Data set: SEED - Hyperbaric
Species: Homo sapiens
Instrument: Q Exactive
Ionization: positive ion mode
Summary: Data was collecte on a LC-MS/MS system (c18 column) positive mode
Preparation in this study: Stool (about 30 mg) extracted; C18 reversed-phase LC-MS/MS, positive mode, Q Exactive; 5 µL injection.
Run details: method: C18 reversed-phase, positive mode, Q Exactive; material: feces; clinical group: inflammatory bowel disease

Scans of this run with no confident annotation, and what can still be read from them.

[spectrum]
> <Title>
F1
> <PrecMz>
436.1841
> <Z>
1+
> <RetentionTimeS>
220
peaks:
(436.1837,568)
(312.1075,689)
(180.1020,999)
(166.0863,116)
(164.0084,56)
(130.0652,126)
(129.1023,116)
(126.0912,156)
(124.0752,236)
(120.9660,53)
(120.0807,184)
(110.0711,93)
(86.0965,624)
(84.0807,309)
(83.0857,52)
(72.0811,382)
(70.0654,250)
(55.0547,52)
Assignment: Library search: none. Tentative formulas, best first: C17H31N3O8P+, score 0.45. Low-mass fragments fit 130.0652 C9H8N+, 129.1023 C6H13N2O+, 126.0912 C7H12NO+, 120.0807 C8H10N+, 110.0711 C5H8N3+, 86.0965 C5H12N+, 84.0807 C5H10N+, 83.0857 C6H11+, 72.0811 C4H10N+, 70.0654 C4H8N+, 55.0547 C4H7+.

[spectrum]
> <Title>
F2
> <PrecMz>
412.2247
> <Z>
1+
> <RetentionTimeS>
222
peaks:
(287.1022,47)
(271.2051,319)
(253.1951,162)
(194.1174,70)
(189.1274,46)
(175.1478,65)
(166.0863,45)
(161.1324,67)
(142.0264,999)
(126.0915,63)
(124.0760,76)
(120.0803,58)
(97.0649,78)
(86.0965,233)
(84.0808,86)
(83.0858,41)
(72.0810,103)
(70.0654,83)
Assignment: [M+H]+ of C21H34NO5P; best candidate, uncertain: CC12CCC3C(CC=C4CC(OP(=O)(O)OCCN)CCC43C)C1CCC2=O. Likely class: Steroids and steroid derivatives. Confidence 0.56.
Candidates for C21H34NO5P [M+H]+, with the chance of each: CC12CCC3C(CC=C4CC(OP(=O)(O)OCCN)CCC43C)C1CCC2=O 56%; not listed 44%
Annotated peaks: 70.0654 C4H8N+; 72.0810 C4H10N+; 83.0858 C6H11+; 84.0808 C5H10N+; 86.0965 C5H12N+; 97.0649 C6H9O+; 120.0803 C8H10N+; 124.0760 C7H10NO+; 126.0915 C7H12NO+; 142.0264 C2H9NO4P+; 161.1324 C12H17+; 166.0863 C9H12NO2+; 175.1478 C13H19+; 189.1274 C13H17O+; 194.1174 C11H16NO2+; 253.1951 C19H25+; 271.2051 C19H27O+

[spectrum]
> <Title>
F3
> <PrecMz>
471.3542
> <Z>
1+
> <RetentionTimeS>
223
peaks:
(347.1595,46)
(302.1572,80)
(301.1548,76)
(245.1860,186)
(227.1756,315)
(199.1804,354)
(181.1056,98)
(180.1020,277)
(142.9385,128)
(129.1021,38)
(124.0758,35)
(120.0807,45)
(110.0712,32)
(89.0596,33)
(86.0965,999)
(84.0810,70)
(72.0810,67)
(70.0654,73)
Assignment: Ion C24H47N4O5+, likely [M+H]+ of C24H46N4O5; structure open. Confidence 0.83.
Annotated peaks: 70.0654 C4H8N+; 72.0810 C4H10N+; 84.0810 C5H10N+; 86.0965 C5H12N+; 120.0807 C8H10N+; 180.1020 C10H14NO2+; 199.1804 C11H23N2O+; 227.1756 C12H23N2O2+; 245.1860 C12H25N2O3+

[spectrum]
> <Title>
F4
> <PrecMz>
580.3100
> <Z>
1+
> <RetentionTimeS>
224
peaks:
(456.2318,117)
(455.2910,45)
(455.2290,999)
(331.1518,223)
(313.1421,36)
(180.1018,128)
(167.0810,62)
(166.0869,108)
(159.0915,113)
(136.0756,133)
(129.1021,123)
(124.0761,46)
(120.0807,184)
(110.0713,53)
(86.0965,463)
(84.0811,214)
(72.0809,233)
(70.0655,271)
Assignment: Ion formula probably C29H43N5NaO6+. Confidence 0.53.
Annotated peaks: 70.0655 C4H8N+; 72.0809 C4H10N+; 84.0811 C5H10N+; 86.0965 C5H12N+; 110.0713 C5H8N3+; 120.0807 C8H10N+; 124.0761 C7H10NO+; 129.1021 C6H13N2O+; 136.0756 C8H10NO+; 159.0915 C10H11N2+; 166.0869 C9H12NO2+; 167.0810 C8H11N2O2+; 180.1018 C10H14NO2+; 455.2910 C27H39N2O4+

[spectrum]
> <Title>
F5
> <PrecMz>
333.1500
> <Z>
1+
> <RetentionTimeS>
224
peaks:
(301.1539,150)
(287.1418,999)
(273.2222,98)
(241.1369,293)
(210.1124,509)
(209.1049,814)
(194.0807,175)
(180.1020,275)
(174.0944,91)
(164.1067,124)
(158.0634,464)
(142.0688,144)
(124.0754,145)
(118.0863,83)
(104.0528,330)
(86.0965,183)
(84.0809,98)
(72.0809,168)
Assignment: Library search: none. Formula: undetermined. Low-mass fragments fit 118.0863 C5H12NO2+, 86.0965 C5H12N+, 84.0809 C5H10N+, 72.0809 C4H10N+.

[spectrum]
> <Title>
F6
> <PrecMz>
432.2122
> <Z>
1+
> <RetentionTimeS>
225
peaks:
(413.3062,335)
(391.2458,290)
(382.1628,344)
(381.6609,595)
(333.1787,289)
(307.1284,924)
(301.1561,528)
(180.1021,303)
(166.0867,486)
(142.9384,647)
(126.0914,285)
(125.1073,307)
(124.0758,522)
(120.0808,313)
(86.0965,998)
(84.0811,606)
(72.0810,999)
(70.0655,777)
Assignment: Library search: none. Tentative formulas, best first: C22H30N3O6+, score 0.16. Low-mass fragments fit 166.0867 C9H12NO2+, 126.0914 C7H12NO+, 125.1073 C7H13N2+, 124.0758 C7H10NO+, 120.0808 C8H10N+, 86.0965 C5H12N+, 84.0811 C5H10N+, 72.0810 C4H10N+, 70.0655 C4H8N+.

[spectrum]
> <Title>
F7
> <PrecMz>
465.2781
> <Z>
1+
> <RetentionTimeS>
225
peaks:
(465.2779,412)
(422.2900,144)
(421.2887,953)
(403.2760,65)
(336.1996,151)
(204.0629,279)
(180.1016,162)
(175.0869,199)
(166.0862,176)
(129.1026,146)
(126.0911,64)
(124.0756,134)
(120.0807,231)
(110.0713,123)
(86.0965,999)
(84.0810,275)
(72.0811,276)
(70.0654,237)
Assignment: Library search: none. Formula: undetermined. Neutral losses: CO2 to 421.2887. Low-mass fragments fit 129.1026 C6H13N2O+, 124.0756 C7H10NO+, 120.0807 C8H10N+, 110.0713 C5H8N3+, 86.0965 C5H12N+, 84.0810 C5H10N+, 72.0811 C4H10N+, 70.0654 C4H8N+.

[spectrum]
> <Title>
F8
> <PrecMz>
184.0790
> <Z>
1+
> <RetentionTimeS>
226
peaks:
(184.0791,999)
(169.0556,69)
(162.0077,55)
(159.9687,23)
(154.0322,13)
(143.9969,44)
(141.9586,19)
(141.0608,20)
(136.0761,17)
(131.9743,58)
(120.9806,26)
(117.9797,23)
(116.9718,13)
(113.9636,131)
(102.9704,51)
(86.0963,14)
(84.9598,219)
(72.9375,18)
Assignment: Ion formula probably C9H14NOS+.

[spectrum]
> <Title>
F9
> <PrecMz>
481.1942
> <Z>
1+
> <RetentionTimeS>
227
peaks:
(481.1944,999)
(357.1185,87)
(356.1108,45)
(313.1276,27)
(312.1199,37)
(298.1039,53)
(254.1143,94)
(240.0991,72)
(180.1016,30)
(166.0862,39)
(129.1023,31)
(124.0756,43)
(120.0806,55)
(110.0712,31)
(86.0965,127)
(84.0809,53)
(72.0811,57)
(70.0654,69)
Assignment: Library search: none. Formula: undetermined. Low-mass fragments fit 129.1023 C6H13N2O+, 124.0756 C7H10NO+, 120.0806 C8H10N+, 110.0712 C5H8N3+, 86.0965 C5H12N+, 84.0809 C5H10N+, 72.0811 C4H10N+, 70.0654 C4H8N+.

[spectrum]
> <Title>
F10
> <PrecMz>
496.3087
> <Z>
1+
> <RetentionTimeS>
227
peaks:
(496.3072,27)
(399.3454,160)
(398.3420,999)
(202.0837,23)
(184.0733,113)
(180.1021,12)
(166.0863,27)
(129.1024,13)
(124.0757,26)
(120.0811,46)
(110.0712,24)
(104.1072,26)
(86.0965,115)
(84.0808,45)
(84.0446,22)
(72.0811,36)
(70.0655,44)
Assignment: Ion formula probably C27H46NO5S+. Likely class: Steroids and steroid derivatives. Confidence 0.52.
Annotated peaks: 70.0655 C4H8N+; 84.0808 C5H10N+; 86.0965 C5H12N+; 120.0811 C8H10N+; 184.0733 C9H12O4+•; 398.3420 C27H44NO+; 496.3072 C27H46NO5S+ (precursor)

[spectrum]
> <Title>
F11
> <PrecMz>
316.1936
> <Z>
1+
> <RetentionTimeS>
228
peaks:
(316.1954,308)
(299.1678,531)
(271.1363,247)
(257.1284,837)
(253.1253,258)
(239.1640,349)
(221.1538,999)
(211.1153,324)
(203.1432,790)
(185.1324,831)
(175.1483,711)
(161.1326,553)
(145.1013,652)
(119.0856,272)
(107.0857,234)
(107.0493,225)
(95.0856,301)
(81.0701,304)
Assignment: Ion formula probably C16H30NO3S+. Confidence 0.81.
Annotated peaks: 81.0701 C6H9+; 95.0856 C7H11+; 107.0493 C7H7O+; 107.0857 C8H11+; 119.0856 C9H11+; 145.1013 C11H13+; 161.1326 C12H17+; 175.1483 C13H19+; 185.1324 C14H17+; 203.1432 C14H19O+; 211.1153 C12H19OS+; 221.1538 C14H21O2+; 239.1640 C14H23O3+; 253.1253 C14H21O2S+; 271.1363 C14H23O3S+; 299.1678 C16H27O3S+; 316.1954 C16H30NO3S+ (precursor)

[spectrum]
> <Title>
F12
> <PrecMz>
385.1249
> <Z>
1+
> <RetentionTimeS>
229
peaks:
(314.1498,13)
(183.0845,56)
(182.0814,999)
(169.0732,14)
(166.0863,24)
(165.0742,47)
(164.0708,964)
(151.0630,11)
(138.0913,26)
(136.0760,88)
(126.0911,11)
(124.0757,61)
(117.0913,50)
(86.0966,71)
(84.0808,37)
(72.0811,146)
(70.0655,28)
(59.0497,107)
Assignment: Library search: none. Tentative formulas, best first: C16H21N2O9+, score 0.25; C17H25N2O4S2+, score 0.19. Low-mass fragments fit 136.0760 C8H10NO+, 124.0757 C7H10NO+, 86.0966 C5H12N+, 72.0811 C4H10N+, 59.0497 C3H7O+.

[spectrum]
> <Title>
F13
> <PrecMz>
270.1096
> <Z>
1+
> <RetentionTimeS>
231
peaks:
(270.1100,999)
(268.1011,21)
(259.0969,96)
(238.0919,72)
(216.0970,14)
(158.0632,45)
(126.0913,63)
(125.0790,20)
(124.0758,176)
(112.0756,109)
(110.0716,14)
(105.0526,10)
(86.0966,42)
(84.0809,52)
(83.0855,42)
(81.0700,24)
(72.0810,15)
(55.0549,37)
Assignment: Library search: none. Formula: undetermined. Low-mass fragments fit 126.0913 C7H12NO+, 124.0758 C7H10NO+, 112.0756 C6H10NO+, 86.0966 C5H12N+, 84.0809 C5H10N+, 83.0855 C6H11+, 81.0700 C6H9+, 72.0810 C4H10N+, 55.0549 C4H7+.

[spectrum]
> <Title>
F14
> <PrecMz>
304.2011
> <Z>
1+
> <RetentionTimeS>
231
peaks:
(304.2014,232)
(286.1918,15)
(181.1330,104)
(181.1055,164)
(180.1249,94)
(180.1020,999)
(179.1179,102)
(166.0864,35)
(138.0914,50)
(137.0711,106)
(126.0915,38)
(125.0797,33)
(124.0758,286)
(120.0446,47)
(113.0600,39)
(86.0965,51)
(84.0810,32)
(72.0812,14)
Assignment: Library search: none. Tentative formulas, best first: C17H26N3O2+, score 0.89. Top candidate: [M+H]+ of C17H25N3O2. If C17H26N3O2+: fragments: 181.1330 C10H17N2O+, 180.1020 C10H14NO2+, 179.1179 C10H15N2O+, 138.0914 C8H12NO+, 137.0711 C7H9N2O+, 124.0758 C7H10NO+, 120.0446 C7H6NO+, 86.0965 C5H12N+.

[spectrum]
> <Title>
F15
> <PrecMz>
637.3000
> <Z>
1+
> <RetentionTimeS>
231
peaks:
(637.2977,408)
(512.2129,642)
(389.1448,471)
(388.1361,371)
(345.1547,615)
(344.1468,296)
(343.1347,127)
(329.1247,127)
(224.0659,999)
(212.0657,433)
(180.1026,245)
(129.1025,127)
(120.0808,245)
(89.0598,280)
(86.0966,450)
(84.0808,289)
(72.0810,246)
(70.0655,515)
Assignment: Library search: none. Formula: undetermined. Low-mass fragments fit 129.1025 C6H13N2O+, 120.0808 C8H10N+, 89.0598 C4H9O2+, 86.0966 C5H12N+, 84.0808 C5H10N+, 72.0810 C4H10N+, 70.0655 C4H8N+.

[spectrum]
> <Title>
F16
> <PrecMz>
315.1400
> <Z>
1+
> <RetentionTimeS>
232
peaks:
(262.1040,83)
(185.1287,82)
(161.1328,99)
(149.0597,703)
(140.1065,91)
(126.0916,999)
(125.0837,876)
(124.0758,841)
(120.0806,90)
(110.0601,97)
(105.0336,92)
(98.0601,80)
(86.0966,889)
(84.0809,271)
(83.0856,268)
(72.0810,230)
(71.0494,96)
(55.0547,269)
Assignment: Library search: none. Formula: undetermined. Low-mass fragments fit 161.1328 C12H17+, 110.0601 C6H8NO+, 98.0601 C5H8NO+, 86.0966 C5H12N+, 84.0809 C5H10N+, 83.0856 C6H11+, 72.0810 C4H10N+, 71.0494 C4H7O+, 55.0547 C4H7+.

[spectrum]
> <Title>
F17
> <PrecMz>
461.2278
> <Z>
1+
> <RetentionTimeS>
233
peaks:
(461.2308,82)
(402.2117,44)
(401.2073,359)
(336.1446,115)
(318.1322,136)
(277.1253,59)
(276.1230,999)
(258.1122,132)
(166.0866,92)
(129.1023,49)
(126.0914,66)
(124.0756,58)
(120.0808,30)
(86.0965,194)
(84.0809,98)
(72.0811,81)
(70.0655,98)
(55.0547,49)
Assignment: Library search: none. Formula: undetermined. Neutral losses: C2H4O2 to 401.2073. Low-mass fragments fit 166.0866 C9H12NO2+, 126.0914 C7H12NO+, 124.0756 C7H10NO+, 86.0965 C5H12N+, 84.0809 C5H10N+, 72.0811 C4H10N+, 70.0655 C4H8N+.

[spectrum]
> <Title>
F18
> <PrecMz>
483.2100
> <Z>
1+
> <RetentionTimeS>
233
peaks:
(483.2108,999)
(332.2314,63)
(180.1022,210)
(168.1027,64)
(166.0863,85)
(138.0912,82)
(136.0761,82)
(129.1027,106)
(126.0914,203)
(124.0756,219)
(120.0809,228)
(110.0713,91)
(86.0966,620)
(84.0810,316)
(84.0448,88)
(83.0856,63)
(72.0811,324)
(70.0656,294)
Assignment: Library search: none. Formula: undetermined. Low-mass fragments fit 138.0912 C8H12NO+, 136.0761 C8H10NO+, 129.1027 C6H13N2O+, 126.0914 C7H12NO+, 124.0756 C7H10NO+, 120.0809 C8H10N+, 110.0713 C5H8N3+, 86.0966 C5H12N+, 84.0810 C5H10N+, 84.0448 C4H6NO+, 83.0856 C6H11+, 72.0811 C4H10N+, 70.0656 C4H8N+.

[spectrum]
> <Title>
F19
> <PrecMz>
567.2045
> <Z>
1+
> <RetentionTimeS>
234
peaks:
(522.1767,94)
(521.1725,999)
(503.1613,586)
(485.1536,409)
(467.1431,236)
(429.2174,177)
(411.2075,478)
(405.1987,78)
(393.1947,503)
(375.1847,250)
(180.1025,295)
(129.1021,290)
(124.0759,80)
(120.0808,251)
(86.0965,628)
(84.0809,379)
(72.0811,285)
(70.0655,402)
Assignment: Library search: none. Formula: undetermined. Low-mass fragments fit 129.1021 C6H13N2O+, 124.0759 C7H10NO+, 120.0808 C8H10N+, 86.0965 C5H12N+, 84.0809 C5H10N+, 72.0811 C4H10N+, 70.0655 C4H8N+.

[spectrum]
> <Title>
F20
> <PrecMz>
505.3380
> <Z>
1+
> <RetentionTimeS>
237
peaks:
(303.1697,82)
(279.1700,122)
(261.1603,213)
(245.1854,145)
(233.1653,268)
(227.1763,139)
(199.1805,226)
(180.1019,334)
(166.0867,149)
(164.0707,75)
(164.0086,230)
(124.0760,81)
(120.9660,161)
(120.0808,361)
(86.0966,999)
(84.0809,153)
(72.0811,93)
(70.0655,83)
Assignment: Tentatively CC(C)CC(N)C(=O)NC(CC(C)C)C(=O)NC(CC(C)C)C(=O)NC(Cc1ccccc1)C(=O)O or a related isomer (C27H44N4O5, [M+H]+). Likely class: Polypeptides. Confidence 0.51.
Candidates for C27H44N4O5 [M+H]+, with the chance of each: CC(C)CC(N)C(=O)NC(CC(C)C)C(=O)NC(CC(C)C)C(=O)NC(Cc1ccccc1)C(=O)O 15%; CCC(C)C(N)C(=O)NC(C(=O)NC(C(=O)NC(Cc1ccccc1)C(=O)O)C(C)CC)C(C)CC 6%; not listed 79%
Annotated peaks: 70.0655 C4H8N+; 72.0811 C4H10N+; 84.0809 C5H10N+; 86.0966 C5H12N+; 120.0808 C8H10N+; 124.0760 C7H10NO+; 164.0707 C9H10NO2+; 166.0867 C9H12NO2+; 180.1019 C10H14NO2+; 199.1805 C11H23N2O+; 227.1763 C12H23N2O2+; 233.1653 C14H21N2O+; 245.1854 C12H25N2O3+; 261.1603 C15H21N2O2+; 279.1700 C15H23N2O3+; 303.1697 C17H23N2O3+

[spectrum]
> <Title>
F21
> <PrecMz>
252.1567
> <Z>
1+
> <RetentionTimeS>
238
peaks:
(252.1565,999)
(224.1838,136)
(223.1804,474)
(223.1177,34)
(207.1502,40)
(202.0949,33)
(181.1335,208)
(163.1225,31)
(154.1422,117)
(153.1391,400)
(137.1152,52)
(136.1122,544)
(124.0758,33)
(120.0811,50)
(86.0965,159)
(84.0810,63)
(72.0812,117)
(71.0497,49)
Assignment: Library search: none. Formula: undetermined. Low-mass fragments fit 86.0965 C5H12N+, 84.0810 C5H10N+, 72.0812 C4H10N+, 71.0497 C4H7O+.

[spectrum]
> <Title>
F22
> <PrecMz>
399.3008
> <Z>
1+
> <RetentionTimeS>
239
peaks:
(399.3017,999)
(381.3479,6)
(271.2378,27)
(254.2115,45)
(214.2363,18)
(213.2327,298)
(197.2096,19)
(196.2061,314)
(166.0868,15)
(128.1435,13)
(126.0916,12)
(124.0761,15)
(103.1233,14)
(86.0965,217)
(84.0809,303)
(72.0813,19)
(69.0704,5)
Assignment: Ion formula probably C25H39N2O2+. Confidence 0.78.
Annotated peaks: 72.0813 C4H10N+; 84.0809 C5H10N+; 86.0965 C5H12N+; 103.1233 C5H15N2+; 124.0761 C7H10NO+; 128.1435 C8H18N+; 166.0868 C9H12NO2+; 196.2061 C13H26N+; 213.2327 C13H29N2+; 254.2115 C15H28NO2+; 271.2378 C15H31N2O2+; 399.3017 C25H39N2O2+ (precursor)

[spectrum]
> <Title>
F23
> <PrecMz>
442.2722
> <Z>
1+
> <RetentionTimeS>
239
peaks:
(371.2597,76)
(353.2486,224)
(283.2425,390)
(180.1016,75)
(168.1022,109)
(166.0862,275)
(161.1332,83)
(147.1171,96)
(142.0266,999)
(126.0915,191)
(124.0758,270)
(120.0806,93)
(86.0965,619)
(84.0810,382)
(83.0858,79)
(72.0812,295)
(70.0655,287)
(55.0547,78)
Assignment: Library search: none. Tentative formulas, best first: C23H41NO5P+, score 0.60. Top candidate: [M+H]+ of C23H40NO5P. If C23H41NO5P+: fragment formulas: 283.2425 C21H31+, 180.1016 C10H14NO2+, 168.1022 C9H14NO2+, 166.0862 C9H12NO2+, 161.1332 C12H17+, 147.1171 C11H15+, 142.0266 C2H9NO4P+, 126.0915 C7H12NO+, 124.0758 C7H10NO+, 120.0806 C8H10N+, 86.0965 C5H12N+, 84.0810 C5H10N+, 83.0858 C6H11+, 72.0812 C4H10N+, 70.0655 C4H8N+, 55.0547 C4H7+.

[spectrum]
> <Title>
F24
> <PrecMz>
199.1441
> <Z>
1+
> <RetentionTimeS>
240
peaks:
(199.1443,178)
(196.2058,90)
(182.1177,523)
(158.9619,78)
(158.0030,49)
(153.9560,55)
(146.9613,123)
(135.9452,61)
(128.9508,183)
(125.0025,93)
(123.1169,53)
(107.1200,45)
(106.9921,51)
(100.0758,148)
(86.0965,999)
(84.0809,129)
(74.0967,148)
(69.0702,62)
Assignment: Ion C10H19N2O2+, likely [M+H]+ of C10H18N2O2; structure open. Confidence 0.77.
Annotated peaks: 69.0702 C5H9+; 74.0967 C4H12N+; 84.0809 C5H10N+; 86.0965 C5H12N+; 100.0758 C5H10NO+; 123.1169 C9H15+; 182.1177 C10H16NO2+; 199.1443 C10H19N2O2+ (precursor)

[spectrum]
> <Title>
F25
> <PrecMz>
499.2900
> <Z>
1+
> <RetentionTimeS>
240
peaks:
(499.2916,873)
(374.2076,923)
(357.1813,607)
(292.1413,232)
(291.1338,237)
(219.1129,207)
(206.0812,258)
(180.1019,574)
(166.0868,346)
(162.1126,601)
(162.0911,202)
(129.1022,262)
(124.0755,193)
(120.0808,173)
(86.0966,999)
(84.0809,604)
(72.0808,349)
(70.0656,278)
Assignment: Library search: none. Formula: undetermined. Low-mass fragments fit 166.0868 C9H12NO2+, 162.1126 C7H16NO3+, 129.1022 C6H13N2O+, 124.0755 C7H10NO+, 120.0808 C8H10N+, 86.0966 C5H12N+, 84.0809 C5H10N+, 72.0808 C4H10N+, 70.0656 C4H8N+.
